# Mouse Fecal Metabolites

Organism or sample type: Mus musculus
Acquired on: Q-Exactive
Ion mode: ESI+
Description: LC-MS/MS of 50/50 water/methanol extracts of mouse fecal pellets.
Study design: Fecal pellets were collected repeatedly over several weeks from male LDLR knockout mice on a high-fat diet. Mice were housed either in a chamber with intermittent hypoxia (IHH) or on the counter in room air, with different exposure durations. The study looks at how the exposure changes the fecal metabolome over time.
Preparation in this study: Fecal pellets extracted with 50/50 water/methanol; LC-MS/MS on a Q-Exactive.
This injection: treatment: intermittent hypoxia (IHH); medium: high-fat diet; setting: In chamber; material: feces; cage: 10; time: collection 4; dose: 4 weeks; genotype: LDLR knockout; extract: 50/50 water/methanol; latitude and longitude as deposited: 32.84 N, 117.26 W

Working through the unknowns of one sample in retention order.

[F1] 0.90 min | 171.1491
70.0654|34 <C4H8N+>
72.0447|49 <C3H6NO+ (loss of C6H13N)>
72.0810|56 <C4H10N+ (loss of C5H9NO)>
84.0809|100 <C5H10N+ (loss of C4H9NO)>
86.0965|83 <C5H12N+ (loss of C4H7NO)>
89.0710|77 <C3H9N2O+ (loss of C6H10)>
110.0714|64
129.1023|30 <C6H13N2O+ (loss of C3H6)>
148.9771|56
171.1492|94 <C9H19N2O+ precursor>
Annotation: C9H19N2O+; most likely C9H18N2O as [M+H]+. No structure assigned. (p = 0.78)

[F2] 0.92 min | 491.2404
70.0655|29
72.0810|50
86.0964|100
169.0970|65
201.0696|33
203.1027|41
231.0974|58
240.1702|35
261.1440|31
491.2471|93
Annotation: Small ions: 86.0964 C5H12N+, 72.0810 C4H10N+, 70.0655 C4H8N+. Often a marker: 86.0964 (leucine or isoleucine immonium), 70.0655 (proline immonium); isomers are possible. No confident formula. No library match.

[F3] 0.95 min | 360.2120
72.0810|32 <C4H10N+>
86.0965|100 <C5H12N+>
87.0998|7
129.1024|8 <C6H13N2O+>
133.0608|8 <C4H9N2O3+>
148.0605|10 <C5H10NO4+>
173.1284|9 <C8H17N2O2+>
185.1650|38 <C10H21N2O+>
199.1808|13 <C11H23N2O+>
213.1598|15 <C11H21N2O2+>
Annotation: [M+H]+ of C16H29N3O6; a weak lead is Leu-Val-Glu, CC(C)CC(N)C(=O)NC(C(=O)NC(CCC(=O)O)C(=O)O)C(C)C or something close to it. (p = 0.50).
Candidates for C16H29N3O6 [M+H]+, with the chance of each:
- Leu-Val-Glu, CC(C)CC(N)C(=O)NC(C(=O)NC(CCC(=O)O)C(=O)O)C(C)C (0.08)
- Val-Leu-Glu, CC(C)CC(NC(=O)C(N)C(C)C)C(=O)NC(CCC(=O)O)C(=O)O (0.06)
- none of these (0.86)
